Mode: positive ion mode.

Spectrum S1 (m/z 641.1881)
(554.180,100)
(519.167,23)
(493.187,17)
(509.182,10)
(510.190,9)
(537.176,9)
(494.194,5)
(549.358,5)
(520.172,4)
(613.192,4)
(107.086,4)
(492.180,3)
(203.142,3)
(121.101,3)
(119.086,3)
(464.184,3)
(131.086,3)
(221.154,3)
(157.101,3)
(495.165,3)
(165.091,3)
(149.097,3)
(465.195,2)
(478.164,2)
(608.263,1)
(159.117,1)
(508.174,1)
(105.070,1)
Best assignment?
Formula candidates: C32H33O14+ 0.61. Top candidate: [M+H]+ of C32H32O14. If C32H33O14+: main product ions: 613.192 C31H33O13+, 537.176 C29H29O10+, 519.167 C29H27O9+, 509.182 C28H29O9+, 493.187 C28H29O8+. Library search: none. RT = 10.4 min

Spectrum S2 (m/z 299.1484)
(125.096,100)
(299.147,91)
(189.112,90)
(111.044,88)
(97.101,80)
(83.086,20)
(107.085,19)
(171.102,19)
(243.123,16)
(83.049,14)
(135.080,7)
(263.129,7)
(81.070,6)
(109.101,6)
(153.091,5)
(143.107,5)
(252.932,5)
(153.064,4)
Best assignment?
Formula candidates: C15H23O6+ 0.85. Top candidate: [M+H]+ of C15H22O6. If C15H23O6+: fragments: 263.129 C15H19O4+, 243.123 C12H19O5+, 189.112 C9H17O4+, 171.102 C9H15O3+, 153.091 C9H13O2+, 143.107 C8H15O2+, 135.080 C9H11O+, 125.096 C8H13O+, 111.044 C6H7O2+, 109.101 C8H13+, 107.085 C8H11+, 97.101 C7H13+, 83.086 C6H11+, 83.049 C5H7O+, 81.070 C6H9+. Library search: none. RT = 5.9 min

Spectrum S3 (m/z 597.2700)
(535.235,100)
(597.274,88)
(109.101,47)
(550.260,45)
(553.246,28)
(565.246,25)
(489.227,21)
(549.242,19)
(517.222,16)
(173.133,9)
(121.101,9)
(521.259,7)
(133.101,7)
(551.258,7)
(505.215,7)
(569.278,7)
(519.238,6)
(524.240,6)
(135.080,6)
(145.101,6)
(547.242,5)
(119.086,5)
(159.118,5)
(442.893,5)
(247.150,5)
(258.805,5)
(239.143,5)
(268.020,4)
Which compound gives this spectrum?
Low-mass fragments fit 173.133 C13H17+, 159.118 C12H15+, 145.101 C11H13+, 133.101 C10H13+, 121.101 C9H13+, 119.086 C9H11+, 109.101 C8H13+. No formula scored well. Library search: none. RT = 10.6 min

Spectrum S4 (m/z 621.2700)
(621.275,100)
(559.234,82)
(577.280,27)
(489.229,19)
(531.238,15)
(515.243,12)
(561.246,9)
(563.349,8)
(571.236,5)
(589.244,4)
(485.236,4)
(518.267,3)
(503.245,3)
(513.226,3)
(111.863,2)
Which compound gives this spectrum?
Mass differences fit CO2 to 577.280, C5H8O4 to 489.229. Formula candidates: C35H41O10+ 0.51. Top candidate: [M+H]+ of C35H40O10. If C35H41O10+: assigned ions: 589.244 C34H37O9+, 577.280 C34H41O8+, 571.236 C34H35O8+, 561.246 C33H37O8+, 559.234 C33H35O8+, 531.238 C32H35O7+, 515.243 C32H35O6+, 489.229 C30H33O6+. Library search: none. RT = 11.0 min

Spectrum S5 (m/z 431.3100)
(312.298,100)
(145.061,92) = C5H9N2O3+
(106.050,40) = C3H8NO3+
(326.269,27) = C19H36NO3+
(413.302,27) = C22H41N2O5+ (loss of H2O)
(298.274,25) = C18H36NO2+
(311.294,25) = C20H39O2+
(280.263,21) = C18H34NO+
(116.034,16) = C4H6NO3+
(395.291,15) = C22H39N2O4+ (loss of 2 H2O)
(90.977,14)
(158.964,10)
(226.952,9)
(97.101,6) = C7H13+
(251.236,6) = C17H31O+
(163.072,6) = C5H11N2O4+
(95.085,5) = C7H11+
(187.072,4) = C7H11N2O4+
(233.226,4) = C17H29+
(83.086,4)
(81.070,4)
(135.117,3)
(121.101,3)
(88.039,3)
(109.101,3)
(100.039,2)
(111.117,2)
(85.101,1)
What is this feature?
Ion C22H43N2O6+, likely [M+H]+ of C22H42N2O6; structure open. Class: Carboxylic acids and derivatives. Confidence 0.99. RT = 10.3 min.
Ranked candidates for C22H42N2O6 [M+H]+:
  N-3-hydroxy-13-methyl-hexadecanoyl glycyl-serine, CC(C)CCCCCCCCCCCC(O)CC(=O)NCC(=O)NC(CO)C(=O)O: 0.12
  CCCCCCCCCCCCCCC(O)CC(=O)NCC(=O)NC(CO)C(=O)O (in silico): 0.05
  other: 0.83

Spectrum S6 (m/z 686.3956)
(215.128,100) = C11H19O4+
(259.154,14) = C13H23O5+
(89.060,12) = C4H9O2+
(303.180,10) = C15H27O6+
(99.044,8) = C5H7O2+
(651.358,8) = C31H55O14+ (loss of H2O + NH3)
(133.086,8) = C6H13O3+
(111.044,6) = C6H7O2+
(125.096,6) = C8H13O+
(155.071,5) = C8H11O3+
(87.044,5) = C4H7O2+
(347.207,5) = C17H31O7+
(197.117,4) = C11H17O3+
(97.101,3)
(257.139,3)
(475.252,3)
(83.049,2)
(107.086,2)
(199.096,2)
(125.060,2)
(241.143,2)
(189.113,2)
Which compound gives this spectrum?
Ion C31H60NO15+, likely [M+NH4]+ of C31H56O15; structure open. Confidence 0.81. RT = 6.7 min

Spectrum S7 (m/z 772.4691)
(215.128,100) = C11H19O4+
(259.154,17) = C13H23O5+
(229.144,17) = C12H21O4+
(201.112,14) = C10H17O4+
(303.179,6) = C15H27O6+
(125.096,5) = C8H13O+
(197.118,5) = C11H17O3+
(97.101,4) = C7H13+
(241.143,3)
(245.138,3)
(347.208,3)
(133.086,3)
(99.044,3)
(83.086,3)
(89.060,2)
(273.169,2)
(199.133,1)
(517.303,1)
(772.473,1) = precursor
(107.086,1)
Which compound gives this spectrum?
Tentative composition C36H70NO16+. Confidence 0.54. RT = 8.9 min.
Ranked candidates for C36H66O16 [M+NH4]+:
  O=C(O)CCCCCCCC(=O)OCCOCCOCCOCCOCCOCCOCCOCCOCCOC(=O)CCCCCCCC(=O)O (in silico): 0.15
  other: 0.85

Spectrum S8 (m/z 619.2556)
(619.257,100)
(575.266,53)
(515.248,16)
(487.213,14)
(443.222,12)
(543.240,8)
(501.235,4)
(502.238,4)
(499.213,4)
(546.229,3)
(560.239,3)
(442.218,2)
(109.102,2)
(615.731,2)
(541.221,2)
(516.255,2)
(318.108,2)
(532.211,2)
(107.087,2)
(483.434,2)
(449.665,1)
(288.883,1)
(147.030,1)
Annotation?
Mass differences fit CO2 to 575.266, C5H8O4 to 487.213, C6H8O6 to 443.222. No formula scored well. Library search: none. RT = 10.9 min

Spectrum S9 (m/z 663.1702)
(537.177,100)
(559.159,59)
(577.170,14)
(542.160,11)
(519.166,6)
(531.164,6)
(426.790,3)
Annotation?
Mass differences fit C3H2O3 to 577.170. Formula candidates: C34H31O14+ 0.48. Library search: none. RT = 10.4 min

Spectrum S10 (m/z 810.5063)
(669.487,100)
(91.054,83) = C7H7+
(184.073,54) = C5H15NO4P+
(131.086,50) = C10H11+
(385.274,47) = C25H37O3+
(119.086,47) = C9H11+
(105.070,47) = C8H9+
(93.070,46) = C7H9+
(79.054,45) = C6H7+
(117.070,41) = C9H9+
(81.070,36) = C6H9+
(95.086,32) = C7H11+
(133.101,25) = C10H13+
(145.101,25) = C11H13+
(129.070,23) = C10H9+
(107.086,20) = C8H11+
(95.049,17) = C6H7O+
(121.101,17) = C9H13+
(159.117,17) = C12H15+
(143.086,15) = C11H11+
(157.101,8) = C12H13+
(109.101,8) = C8H13+
(171.117,8) = C13H15+
(447.348,7) = C28H47O4+
(147.117,7) = C11H15+
(201.164,6) = C15H21+
(173.132,6) = C13H17+
(161.133,5) = C12H17+
What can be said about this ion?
The ion is C47H73NO8P+. Class: Glycerophospholipids. Confidence 0.97. RT = 10.8 min

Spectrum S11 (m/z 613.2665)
(613.267,100) = precursor
(569.277,23) = C33H37N4O5+ (loss of CO2)
(540.239,12) = C33H34NO6+ (loss of CH3N3O)
(567.261,10) = C33H35N4O5+ (loss of CH2O2)
(467.210,8)
(553.243,5) = C32H33N4O5+ (loss of C2H4O2)
(423.217,4)
(481.222,3)
(109.101,3) = C8H13+
(496.247,2)
(541.279,2) = C32H37N4O4+ (loss of C2O3)
(125.917,2)
(404.200,2)
(173.132,2) = C13H17+
(308.974,2)
(283.285,2)
(244.202,2) = C12H26N3O2+
(150.920,2)
What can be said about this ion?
Ion C34H37N4O7+, likely [M+H]+ of C34H36N4O7; structure open. Class: Tetrapyrroles and derivatives. Confidence 0.73. RT = 10.3 min.
Ranked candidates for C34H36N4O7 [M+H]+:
  COC(=O)CCC1=C(C)C2=NC1=CC1=NC(=CC3=C(O)C(C)(C(=O)O)C(=CC4=NC(=C2)C(C)=C4C)N3)C(C)=C1CCC(=O)OC (in silico): 0.06
  CCC1=C(C)C2=CC3=NC(=C(C)C3=C(C)O)C=C3NC(=C(CC(=O)O)C4=NC(=CC1=N2)C(C)=C4C(=O)O)C(CCC(=O)O)C3C (in silico): 0.04
  other: 0.90

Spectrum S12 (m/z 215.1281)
(215.128,100) = precursor
(97.101,21) = C7H13+
(125.096,18) = C8H13O+ (loss of C3H6O3)
(83.086,8) = C6H11+
(107.086,6) = C8H11+
(79.054,3) = C6H7+
(189.112,3) = C9H17O4+ (loss of C2H2)
(81.070,3) = C6H9+
(135.080,2) = C9H11O+ (loss of C2H8O3)
(197.117,1) = C11H17O3+ (loss of H2O)
(93.070,1) = C7H9+
(109.101,1) = C8H13+
(171.102,1) = C9H15O3+ (loss of C2H4O)
(99.044,1) = C5H7O2+
(117.070,1)
(153.091,1)
(83.049,1)
(101.096,1)
Which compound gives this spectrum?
[M+H]+ of C11H18O4; best candidate, uncertain: Ethylene azelate, O=C1CCCCCCCC(=O)OCCO1. Confidence 0.52. RT = 5.4 min.
Ranked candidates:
  Ethylene azelate, O=C1CCCCCCCC(=O)OCCO1 as [M+H]+: 0.52
  9-(2-hydroxyethoxy)-9-oxononanoic acid, O=C(O)CCCCCCCC(=O)OCCO as [M+H-H2O]+ (in silico): 0.05
  other: 0.43

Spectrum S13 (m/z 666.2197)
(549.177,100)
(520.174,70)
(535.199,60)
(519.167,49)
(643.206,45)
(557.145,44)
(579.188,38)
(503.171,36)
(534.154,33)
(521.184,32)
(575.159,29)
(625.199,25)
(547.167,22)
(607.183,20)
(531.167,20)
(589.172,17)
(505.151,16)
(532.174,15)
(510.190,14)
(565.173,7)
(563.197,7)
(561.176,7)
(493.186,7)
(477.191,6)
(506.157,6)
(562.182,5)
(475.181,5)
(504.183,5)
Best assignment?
Formula candidates: C34H36NO13+ 0.34. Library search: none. RT = 10.5 min

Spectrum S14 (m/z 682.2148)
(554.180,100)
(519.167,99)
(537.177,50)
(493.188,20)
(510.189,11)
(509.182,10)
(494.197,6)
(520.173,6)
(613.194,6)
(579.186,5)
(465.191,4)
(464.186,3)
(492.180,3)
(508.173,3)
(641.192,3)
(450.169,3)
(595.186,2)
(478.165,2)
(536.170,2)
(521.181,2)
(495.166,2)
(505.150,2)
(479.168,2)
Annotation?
Formula candidates: C34H36NO14+ 0.25. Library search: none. RT = 10.4 min

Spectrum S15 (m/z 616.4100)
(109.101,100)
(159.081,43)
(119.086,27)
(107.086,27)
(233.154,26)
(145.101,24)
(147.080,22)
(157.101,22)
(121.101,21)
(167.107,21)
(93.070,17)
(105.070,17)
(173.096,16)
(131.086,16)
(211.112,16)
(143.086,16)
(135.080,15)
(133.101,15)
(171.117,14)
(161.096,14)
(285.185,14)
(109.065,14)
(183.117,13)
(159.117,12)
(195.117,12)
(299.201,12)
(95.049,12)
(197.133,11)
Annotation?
Low-mass fragments fit 171.117 C13H15+, 159.117 C12H15+, 157.101 C12H13+, 145.101 C11H13+, 143.086 C11H11+, 133.101 C10H13+, 131.086 C10H11+, 121.101 C9H13+, 119.086 C9H11+, 109.101 C8H13+, 107.086 C8H11+, 105.070 C8H9+, 93.070 C7H9+. No formula scored well. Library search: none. RT = 10.5 min

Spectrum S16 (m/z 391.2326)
(149.023,100) = C8H5O3+
(215.128,83) = C11H19O4+
(259.154,27) = C13H23O5+
(99.044,14) = C5H7O2+
(97.101,13) = C7H13+
(125.096,12) = C8H13O+
(303.180,11) = C15H27O6+ (loss of C4H8O2)
(197.117,11) = C11H17O3+
(167.034,8) = C8H7O4+
(89.060,6) = C4H9O2+
(107.086,3)
(391.230,2) = precursor
(347.203,2)
(189.112,2)
(135.080,2)
(83.086,2)
(241.144,1)
(79.054,1)
(81.071,1)
(140.854,1)
(180.012,1)
What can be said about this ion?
Ion C19H35O8+, likely [M+H]+ of C19H34O8; structure open. Confidence 0.80. RT = 6.3 min.
Ranked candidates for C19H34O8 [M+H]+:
  O=C1CCCCCCCC(=O)OCCOCCOCCOCCOCCO1 (in silico): 0.16
  other: 0.84

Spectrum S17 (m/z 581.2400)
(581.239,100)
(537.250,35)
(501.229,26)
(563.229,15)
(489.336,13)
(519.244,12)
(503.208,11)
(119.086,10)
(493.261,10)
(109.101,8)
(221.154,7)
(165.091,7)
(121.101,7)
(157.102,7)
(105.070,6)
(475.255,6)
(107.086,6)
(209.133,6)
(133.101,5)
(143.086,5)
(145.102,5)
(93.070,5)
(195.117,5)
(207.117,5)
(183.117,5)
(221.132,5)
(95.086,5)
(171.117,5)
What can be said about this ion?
Mass differences fit H2O to 563.229, CO2 to 537.250. Low-mass fragments fit 171.117 C13H15+, 157.102 C12H13+, 145.102 C11H13+, 143.086 C11H11+, 133.101 C10H13+, 121.101 C9H13+, 119.086 C9H11+, 109.101 C8H13+, 107.086 C8H11+, 105.070 C8H9+, 95.086 C7H11+, 93.070 C7H9+. No formula scored well. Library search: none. RT = 10.7 min

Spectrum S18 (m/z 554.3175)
(215.128,100) = C11H19O4+
(519.280,18) = C25H43O11+ (loss of H2O + NH3)
(259.154,14) = C13H23O5+
(303.181,10) = C15H27O6+
(125.096,7) = C8H13O+
(111.044,7) = C6H7O2+
(99.044,6) = C5H7O2+
(97.101,5) = C7H13+
(87.044,5) = C4H7O2+
(89.060,4) = C4H9O2+
(197.117,3)
(83.049,3)
(387.201,2)
(155.070,2)
(189.112,1)
(133.086,1)
(431.228,1)
Identity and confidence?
Ion C25H48NO12+, likely [M+NH4]+ of C25H44O12; structure open. Class: Carboxylic acids and derivatives. Confidence 0.87. RT = 6.5 min

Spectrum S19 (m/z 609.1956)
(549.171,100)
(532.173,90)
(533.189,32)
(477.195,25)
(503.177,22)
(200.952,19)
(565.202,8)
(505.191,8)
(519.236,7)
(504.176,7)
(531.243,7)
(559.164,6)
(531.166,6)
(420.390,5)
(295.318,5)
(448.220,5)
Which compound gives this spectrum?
Formula candidates: C25H38O15P+ 0.22. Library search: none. RT = 10.8 min

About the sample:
Source given for the study: environmental samples
Acquired on: Q Exactive
Preparation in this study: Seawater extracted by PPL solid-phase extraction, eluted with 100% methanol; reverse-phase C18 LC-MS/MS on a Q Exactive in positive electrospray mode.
Material: seawater dissolved organic matter
Method: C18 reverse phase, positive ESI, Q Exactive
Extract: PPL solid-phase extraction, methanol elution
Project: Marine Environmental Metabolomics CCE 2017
